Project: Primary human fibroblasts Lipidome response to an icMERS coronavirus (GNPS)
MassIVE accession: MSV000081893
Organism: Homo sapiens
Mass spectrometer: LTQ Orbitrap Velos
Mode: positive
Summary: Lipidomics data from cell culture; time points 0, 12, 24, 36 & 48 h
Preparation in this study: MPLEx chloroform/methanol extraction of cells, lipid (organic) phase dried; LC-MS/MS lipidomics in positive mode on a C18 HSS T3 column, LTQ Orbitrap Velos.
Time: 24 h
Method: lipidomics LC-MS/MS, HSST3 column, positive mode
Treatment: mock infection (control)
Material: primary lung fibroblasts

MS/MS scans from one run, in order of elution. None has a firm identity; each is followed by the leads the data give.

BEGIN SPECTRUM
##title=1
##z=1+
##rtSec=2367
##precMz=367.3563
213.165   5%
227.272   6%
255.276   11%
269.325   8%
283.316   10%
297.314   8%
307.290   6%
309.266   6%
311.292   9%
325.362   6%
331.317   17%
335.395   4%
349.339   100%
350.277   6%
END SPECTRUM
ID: Ion formula probably C24H47O2+. Much of the strong signal is not assigned to this ion.

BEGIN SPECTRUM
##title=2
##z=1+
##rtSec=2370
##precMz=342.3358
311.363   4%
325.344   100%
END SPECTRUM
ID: Ion formula probably C21H44NO2+. Much of the strong signal is not assigned to this ion.

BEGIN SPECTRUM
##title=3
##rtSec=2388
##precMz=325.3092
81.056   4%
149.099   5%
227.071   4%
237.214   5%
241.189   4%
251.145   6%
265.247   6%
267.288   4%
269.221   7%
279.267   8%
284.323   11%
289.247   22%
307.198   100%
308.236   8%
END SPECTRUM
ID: Ion formula probably C21H41O2+. A better scan would help confirm this.

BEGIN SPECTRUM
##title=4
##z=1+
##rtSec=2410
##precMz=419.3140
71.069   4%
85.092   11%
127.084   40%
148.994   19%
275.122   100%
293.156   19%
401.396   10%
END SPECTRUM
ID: Composition C26H43O4+; not identified further. A better scan would help confirm this. Much of the strong signal is not assigned to this ion.

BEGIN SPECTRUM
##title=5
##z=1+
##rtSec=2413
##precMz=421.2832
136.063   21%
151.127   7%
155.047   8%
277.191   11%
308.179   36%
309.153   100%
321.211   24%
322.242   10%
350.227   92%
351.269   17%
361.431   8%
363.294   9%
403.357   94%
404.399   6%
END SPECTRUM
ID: Ion formula probably C27H37N2O2+.

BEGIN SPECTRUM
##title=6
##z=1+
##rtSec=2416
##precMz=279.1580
95.085   3%
109.101   4%
121.101   3%
149.023   100% [C8H5O3+ (loss of C8H18O)]
END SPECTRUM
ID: Likely formula C16H22O4 ([M+H]+, ion C16H23O4+).
Ranked candidates for C16H22O4 [M+H]+: Dibutyl phthalate, CCCCOC(=O)c1ccccc1C(=O)OCCCC 0.30 | Diisobutyl phthalate, CC(C)COC(=O)c1ccccc1C(=O)OCC(C)C 0.07 | MEHP, CCCCC(CC)COC(=O)c1ccccc1C(=O)O 0.05 | not listed 0.58

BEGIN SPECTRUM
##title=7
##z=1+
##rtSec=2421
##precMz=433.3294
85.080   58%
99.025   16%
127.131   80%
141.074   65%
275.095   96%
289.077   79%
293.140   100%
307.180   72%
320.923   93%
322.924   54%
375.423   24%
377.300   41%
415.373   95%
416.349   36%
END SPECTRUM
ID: Ion formula probably C27H45O4+. Much of the strong signal is not assigned to this ion.

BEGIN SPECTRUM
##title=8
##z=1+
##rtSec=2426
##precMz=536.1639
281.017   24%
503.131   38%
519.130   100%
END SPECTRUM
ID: Reads as siloxane background ion. A better scan would help confirm this.

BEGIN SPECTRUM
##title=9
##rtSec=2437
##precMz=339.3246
95.098   5%
97.095   10%
109.092   5%
111.092   6%
123.077   5%
137.073   6%
151.141   4%
249.250   13%
265.267   5%
267.268   100% [C18H35O+ (loss of C4H8O)]
303.298   4%
304.316   7%
321.282   13%
322.343   13%
END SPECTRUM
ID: Ion formula probably C22H43O2+.

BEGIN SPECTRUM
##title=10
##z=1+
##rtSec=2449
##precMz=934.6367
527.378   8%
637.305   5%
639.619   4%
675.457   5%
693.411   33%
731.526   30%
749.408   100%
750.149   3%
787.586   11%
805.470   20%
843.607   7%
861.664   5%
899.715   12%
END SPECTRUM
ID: Ion formula probably C56H88NO10+. A better scan would help confirm this.

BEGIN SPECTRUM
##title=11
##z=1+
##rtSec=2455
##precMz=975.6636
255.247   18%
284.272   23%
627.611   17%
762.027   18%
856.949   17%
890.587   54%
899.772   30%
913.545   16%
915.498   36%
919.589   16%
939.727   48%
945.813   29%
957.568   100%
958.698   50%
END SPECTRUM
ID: Ion formula probably C58H91N2O10+. Another ion of the same compound would help confirm this. Much of the strong signal is not assigned to this ion.

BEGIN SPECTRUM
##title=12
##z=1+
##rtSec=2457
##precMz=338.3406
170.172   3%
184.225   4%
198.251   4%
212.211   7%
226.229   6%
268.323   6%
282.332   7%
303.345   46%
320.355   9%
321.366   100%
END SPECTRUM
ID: Ion formula probably C22H44NO+. A better scan would help confirm this. Much of the strong signal is not assigned to this ion.

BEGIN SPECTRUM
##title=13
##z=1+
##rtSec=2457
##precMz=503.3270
264.268   8%
307.109   14% [C16H20O4P+ (loss of C14H28)]
335.140   12% [C18H24O4P+ (loss of C12H24)]
363.171   40% [C20H28O4P+ (loss of C10H20)]
391.203   100% [C22H32O4P+ (loss of C8H16)]
419.234   4% [C24H36O4P+ (loss of C6H12)]
447.265   42% [C26H40O4P+ (loss of C4H8)]
503.326   4% [C30H48O4P+ precursor]
END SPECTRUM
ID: [M+H]+ of C30H47O4P; a weak lead is bis(2,4-ditert-butylphenyl) ethyl phosphate, CCOP(=O)(Oc1ccc(C(C)(C)C)cc1C(C)(C)C)Oc1ccc(C(C)(C)C)cc1C(C)(C)C or something close to it.
Ranked candidates for C30H47O4P [M+H]+: bis(2,4-ditert-butylphenyl) ethyl phosphate, CCOP(=O)(Oc1ccc(C(C)(C)C)cc1C(C)(C)C)Oc1ccc(C(C)(C)C)cc1C(C)(C)C 0.47 | not listed 0.53

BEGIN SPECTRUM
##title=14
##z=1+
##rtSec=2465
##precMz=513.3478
401.223   13% [C24H34O3P+ (loss of C8H16)]
457.285   100% [C28H42O3P+ (loss of C4H8)]
513.348   21% [C32H50O3P+ precursor]
END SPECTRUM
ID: Ion formula probably C32H50O3P+.
Ranked candidates for C32H49O3P [M+H]+: CC(C)COp1oc2c(C(C)(C)C)cc(C(C)(C)C)cc2c2cc(C(C)(C)C)cc(C(C)(C)C)c2o1 0.12 | CCCCOp1oc2c(C(C)(C)C)cc(C(C)(C)C)cc2c2cc(C(C)(C)C)cc(C(C)(C)C)c2o1 (in silico) 0.08 | CC(C)COp1oc2c(CC(C)C)cc(CC(C)C)cc2c2cc(CC(C)C)cc(CC(C)C)c2o1 0.04 | not listed 0.76

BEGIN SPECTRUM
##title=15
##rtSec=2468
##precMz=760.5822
184.024   100% [C7H6NO5+]
281.126   10% [C14H19NO5+•]
281.986   6%
283.101   5%
429.207   4%
431.179   7%
503.196   6%
504.182   6%
505.114   16%
575.586   8%
619.654   3%
742.630   7%
743.610   4%
END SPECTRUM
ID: Tentatively the lipid PC 34:1 (C42H82NO8P, [M+H]+).

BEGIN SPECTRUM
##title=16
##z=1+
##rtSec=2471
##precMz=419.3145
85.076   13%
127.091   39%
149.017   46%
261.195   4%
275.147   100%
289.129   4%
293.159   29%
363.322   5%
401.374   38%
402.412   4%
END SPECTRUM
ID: Composition C26H43O4+; not identified further. A better scan would help confirm this. Much of the strong signal is not assigned to this ion.

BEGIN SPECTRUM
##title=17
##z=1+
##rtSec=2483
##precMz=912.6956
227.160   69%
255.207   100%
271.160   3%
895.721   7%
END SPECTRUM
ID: Composition C48H98NO14+; not identified further. A better scan would help confirm this. Much of the strong signal is not assigned to this ion.

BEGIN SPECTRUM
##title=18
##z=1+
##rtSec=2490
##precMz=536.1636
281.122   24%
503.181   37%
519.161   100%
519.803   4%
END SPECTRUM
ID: Reads as siloxane background ion. A better scan would help confirm this.

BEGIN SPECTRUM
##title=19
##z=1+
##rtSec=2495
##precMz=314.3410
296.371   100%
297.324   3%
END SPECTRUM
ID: Ion formula probably C20H44NO+. A better scan would help confirm this.

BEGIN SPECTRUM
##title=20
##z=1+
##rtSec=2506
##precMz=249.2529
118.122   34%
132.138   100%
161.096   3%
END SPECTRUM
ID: Low-mass fragments fit 132.138 C7H18NO+, 118.122 C6H16NO+. No formula scored well. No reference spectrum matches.

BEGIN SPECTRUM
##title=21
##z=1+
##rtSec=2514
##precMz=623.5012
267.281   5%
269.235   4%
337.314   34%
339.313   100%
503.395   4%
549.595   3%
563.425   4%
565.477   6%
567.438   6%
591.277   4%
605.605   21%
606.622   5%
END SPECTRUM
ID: Composition C41H67O4+; not identified further. A better scan would help confirm this. Much of the strong signal is not assigned to this ion.

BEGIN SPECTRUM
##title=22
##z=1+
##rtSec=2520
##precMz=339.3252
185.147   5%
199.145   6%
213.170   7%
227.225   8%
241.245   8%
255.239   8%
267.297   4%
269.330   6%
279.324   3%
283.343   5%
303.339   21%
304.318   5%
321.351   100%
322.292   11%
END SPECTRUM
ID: Composition C22H43O2+; not identified further. A better scan would help confirm this. Much of the strong signal is not assigned to this ion.

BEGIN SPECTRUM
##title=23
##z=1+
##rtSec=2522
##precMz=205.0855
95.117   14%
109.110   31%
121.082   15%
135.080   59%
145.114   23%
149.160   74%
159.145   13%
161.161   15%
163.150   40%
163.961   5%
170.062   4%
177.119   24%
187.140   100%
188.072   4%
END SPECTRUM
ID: Ion formula probably C12H13O3+. A better scan would help confirm this. Much of the strong signal is not assigned to this ion.

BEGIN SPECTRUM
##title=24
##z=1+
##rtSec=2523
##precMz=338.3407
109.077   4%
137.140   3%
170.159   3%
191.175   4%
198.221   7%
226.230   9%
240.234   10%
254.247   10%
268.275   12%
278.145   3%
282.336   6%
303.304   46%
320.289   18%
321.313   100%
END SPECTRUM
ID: Likely formula C22H43NO ([M+H]+, ion C22H44NO+).

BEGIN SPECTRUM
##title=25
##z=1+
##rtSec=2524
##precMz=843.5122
91.054   7% [C7H7+]
93.070   9% [C7H9+]
95.085   10% [C7H11+]
120.966   73%
121.101   9% [C9H13+]
131.085   7% [C10H11+]
184.073   10% [C9H12O4+•]
195.002   18% [C3H9NaO6P+]
227.200   7% [C14H27O2+]
339.288   100% [C21H39O3+]
385.273   63% [C25H37O3+]
407.254   47%
459.247   12%
505.231   20% [C25H39NaO7P+]
END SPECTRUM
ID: Likely formula C46H77O10P ([M+Na]+, ion C46H77NaO10P+). Class: Glycerophospholipids.

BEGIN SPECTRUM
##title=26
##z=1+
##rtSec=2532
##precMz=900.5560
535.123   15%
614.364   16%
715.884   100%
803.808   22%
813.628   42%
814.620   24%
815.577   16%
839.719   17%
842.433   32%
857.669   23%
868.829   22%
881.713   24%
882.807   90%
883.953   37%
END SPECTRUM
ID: Ion formula probably C47H83NO13P+. Another ion of the same compound would help confirm this. Much of the strong signal is not assigned to this ion.

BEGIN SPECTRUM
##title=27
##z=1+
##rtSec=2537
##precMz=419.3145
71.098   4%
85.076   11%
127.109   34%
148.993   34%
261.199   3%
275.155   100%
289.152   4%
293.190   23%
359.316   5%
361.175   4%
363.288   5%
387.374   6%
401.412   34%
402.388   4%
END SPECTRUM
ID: Composition C26H43O4+; not identified further. A better scan would help confirm this. Much of the strong signal is not assigned to this ion.

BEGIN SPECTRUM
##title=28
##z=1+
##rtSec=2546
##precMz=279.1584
149.023   100% [C8H5O3+ (loss of C8H18O)]
END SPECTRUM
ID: [M+H]+ of C16H22O4; a weak lead is Dibutyl phthalate, CCCCOC(=O)c1ccccc1C(=O)OCCCC or something close to it. Class: Benzene and substituted derivatives.
Ranked candidates for C16H22O4 [M+H]+: Dibutyl phthalate, CCCCOC(=O)c1ccccc1C(=O)OCCCC 0.51 | Diisobutyl phthalate, CC(C)COC(=O)c1ccccc1C(=O)OCC(C)C 0.07 | MEHP, CCCCC(CC)COC(=O)c1ccccc1C(=O)O 0.05 | not listed 0.37

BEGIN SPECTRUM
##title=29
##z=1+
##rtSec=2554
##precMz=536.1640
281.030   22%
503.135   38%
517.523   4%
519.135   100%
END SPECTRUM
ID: Reads as siloxane background ion. A better scan would help confirm this.
